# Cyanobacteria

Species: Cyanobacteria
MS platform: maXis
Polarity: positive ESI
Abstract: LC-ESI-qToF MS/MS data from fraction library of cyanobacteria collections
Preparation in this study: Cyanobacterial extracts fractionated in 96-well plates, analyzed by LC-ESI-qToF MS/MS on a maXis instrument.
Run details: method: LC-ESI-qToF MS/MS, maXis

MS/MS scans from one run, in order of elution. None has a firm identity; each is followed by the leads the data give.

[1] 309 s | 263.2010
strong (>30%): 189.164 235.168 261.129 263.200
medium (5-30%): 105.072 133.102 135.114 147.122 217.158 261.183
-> Tentative composition C17H27O2+. (p = 0.80).
Annotated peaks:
- m/z 133.102 C10H13+
- m/z 189.164 C14H21+ (C3H6O2 lost)
- m/z 217.158 C15H21O+ (C2H6O lost)
- m/z 235.168 C15H23O2+ (C2H4 lost)
- m/z 263.200 C17H27O2+ (precursor)
Possible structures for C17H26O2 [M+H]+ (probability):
- 13% CCOC(=O)C(C)=CCCC1(C)C2CC=C(C)C1C2
- 11% C=C1CC(OC(=O)CC)C(C)(C)CC2=C(C)CCC12
- 8% CCOC(=O)C(C)=CC1=C2C(C)CCC2C(C)CC1
- 68% not listed

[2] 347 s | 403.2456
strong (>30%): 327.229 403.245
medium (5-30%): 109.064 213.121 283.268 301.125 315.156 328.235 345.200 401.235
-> Tentative composition C22H36NaO5+.

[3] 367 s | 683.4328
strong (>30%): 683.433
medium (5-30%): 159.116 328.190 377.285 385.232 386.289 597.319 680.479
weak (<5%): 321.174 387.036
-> Tentative composition C35H64NaO11+. Another ion of the same compound would help confirm this.

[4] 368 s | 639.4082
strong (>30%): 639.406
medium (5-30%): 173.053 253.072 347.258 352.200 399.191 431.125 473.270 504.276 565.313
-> Tentative composition C33H60NaO10+. Another ion of the same compound would help confirm this.

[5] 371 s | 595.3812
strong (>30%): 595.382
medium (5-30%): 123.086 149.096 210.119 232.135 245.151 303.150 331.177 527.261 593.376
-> Tentative composition C31H56NaO9+. Another ion of the same compound would help confirm this.

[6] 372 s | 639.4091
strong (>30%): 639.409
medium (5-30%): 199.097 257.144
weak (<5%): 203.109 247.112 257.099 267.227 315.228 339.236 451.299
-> Tentative composition C33H60NaO10+. Another ion of the same compound would help confirm this. (p = 0.77).
Annotated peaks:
- m/z 199.097 C10H15O4+
- m/z 267.227 C15H32NaO2+
- m/z 339.236 C16H35O7+
- m/z 451.299 C24H44NaO6+
- m/z 639.409 C33H60NaO10+ (precursor)

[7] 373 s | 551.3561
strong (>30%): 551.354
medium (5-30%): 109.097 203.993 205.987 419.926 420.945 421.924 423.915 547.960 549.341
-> Tentative composition C29H52NaO8+. Another ion of the same compound would help confirm this.

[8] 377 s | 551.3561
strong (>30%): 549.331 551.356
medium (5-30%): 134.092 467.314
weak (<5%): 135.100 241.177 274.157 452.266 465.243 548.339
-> Tentative composition C29H52NaO8+. Another ion of the same compound would help confirm this.

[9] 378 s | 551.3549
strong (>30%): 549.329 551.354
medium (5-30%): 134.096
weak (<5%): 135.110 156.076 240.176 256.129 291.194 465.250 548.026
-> Tentative composition C29H52NaO8+. Another ion of the same compound would help confirm this.

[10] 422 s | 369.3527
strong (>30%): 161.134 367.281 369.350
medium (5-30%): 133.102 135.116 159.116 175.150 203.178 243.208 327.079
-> Tentative composition C27H45+.

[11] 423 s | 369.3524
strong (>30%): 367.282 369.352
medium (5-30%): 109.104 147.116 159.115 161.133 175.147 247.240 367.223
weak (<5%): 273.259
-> Tentative composition C27H45+.

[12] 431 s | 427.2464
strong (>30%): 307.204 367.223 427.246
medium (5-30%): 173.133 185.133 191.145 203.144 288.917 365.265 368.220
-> Tentative composition C24H36NaO5+. This scan alone may not settle the call. (p = 0.77).
Annotated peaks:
- m/z 173.133 C13H17+
- m/z 185.133 C14H17+
- m/z 191.145 C13H19O+
- m/z 203.144 C14H19O+
- m/z 367.223 C22H32NaO3+ (C2H4O2 lost)
- m/z 427.246 C24H36NaO5+ (precursor)

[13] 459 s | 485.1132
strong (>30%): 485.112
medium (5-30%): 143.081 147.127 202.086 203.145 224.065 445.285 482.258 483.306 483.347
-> Tentative composition C23H21F3N2NaO3S+. Another ion of the same compound would help confirm this.

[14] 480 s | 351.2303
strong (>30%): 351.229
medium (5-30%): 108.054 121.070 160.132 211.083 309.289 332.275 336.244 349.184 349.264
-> Tentative composition C22H32NaO2+. Another ion of the same compound would help confirm this.

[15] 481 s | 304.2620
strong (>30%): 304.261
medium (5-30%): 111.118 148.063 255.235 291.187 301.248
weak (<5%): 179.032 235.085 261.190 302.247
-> Tentative composition C18H35NNaO+. Another ion of the same compound would help confirm this.

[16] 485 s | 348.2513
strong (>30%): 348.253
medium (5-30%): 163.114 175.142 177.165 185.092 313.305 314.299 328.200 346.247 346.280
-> Tentative composition C21H34NO3+.

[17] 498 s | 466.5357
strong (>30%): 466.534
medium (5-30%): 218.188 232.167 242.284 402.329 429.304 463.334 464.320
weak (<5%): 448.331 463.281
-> Tentative composition C32H68N+.

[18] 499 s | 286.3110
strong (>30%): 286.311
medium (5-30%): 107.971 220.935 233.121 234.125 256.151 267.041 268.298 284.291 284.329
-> Tentative composition C18H40NO+. This scan alone may not settle the call.

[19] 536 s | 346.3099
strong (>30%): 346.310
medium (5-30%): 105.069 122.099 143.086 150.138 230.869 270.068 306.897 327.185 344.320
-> Ion formula C23H40NO+; adduct and structure open. This scan alone may not settle the call.

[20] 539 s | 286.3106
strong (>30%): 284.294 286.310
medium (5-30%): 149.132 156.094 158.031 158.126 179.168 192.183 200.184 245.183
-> Ion formula C18H40NO+; adduct and structure open. This scan alone may not settle the call.

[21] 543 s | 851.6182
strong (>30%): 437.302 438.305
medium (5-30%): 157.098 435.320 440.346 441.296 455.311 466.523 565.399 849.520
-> Tentative composition C54H84NaO6+. This scan alone may not settle the call. (p = 0.78).
Annotated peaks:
- m/z 435.320 C28H44NaO2+

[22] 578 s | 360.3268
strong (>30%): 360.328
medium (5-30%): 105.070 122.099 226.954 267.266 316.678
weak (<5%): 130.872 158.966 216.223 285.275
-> Tentative composition C24H42NO+.

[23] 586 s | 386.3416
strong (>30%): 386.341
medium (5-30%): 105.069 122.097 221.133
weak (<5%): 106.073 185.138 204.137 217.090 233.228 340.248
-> C26H44NO+; most likely C26H43NO as [M+H]+. No structure assigned.

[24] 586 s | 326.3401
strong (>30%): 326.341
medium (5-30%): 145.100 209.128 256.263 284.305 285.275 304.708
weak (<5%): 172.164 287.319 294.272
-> Ion formula C21H44NO+; adduct and structure open. This scan alone may not settle the call.

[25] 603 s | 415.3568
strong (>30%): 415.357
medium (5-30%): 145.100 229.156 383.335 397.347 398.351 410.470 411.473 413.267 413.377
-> Tentative composition C28H47O2+.

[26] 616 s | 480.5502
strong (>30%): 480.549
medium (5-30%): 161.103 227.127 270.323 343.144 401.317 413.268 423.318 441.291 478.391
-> Tentative composition C33H70N+. This scan alone may not settle the call.

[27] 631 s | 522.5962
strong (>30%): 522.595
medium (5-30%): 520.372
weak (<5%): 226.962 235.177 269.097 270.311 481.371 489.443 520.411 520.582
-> Tentative composition C36H76N+. This scan alone may not settle the call.

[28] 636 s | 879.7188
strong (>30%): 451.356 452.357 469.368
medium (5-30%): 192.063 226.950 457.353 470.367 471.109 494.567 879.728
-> Tentative composition C58H96NaO4+. This scan alone may not settle the call.

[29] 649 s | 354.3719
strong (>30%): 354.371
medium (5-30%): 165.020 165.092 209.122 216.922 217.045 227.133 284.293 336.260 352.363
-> Tentative composition C23H48NO+. This scan alone may not settle the call.

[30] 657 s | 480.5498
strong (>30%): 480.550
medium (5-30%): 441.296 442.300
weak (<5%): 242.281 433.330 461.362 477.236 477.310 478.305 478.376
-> Tentative composition C33H70N+. This scan alone may not settle the call.
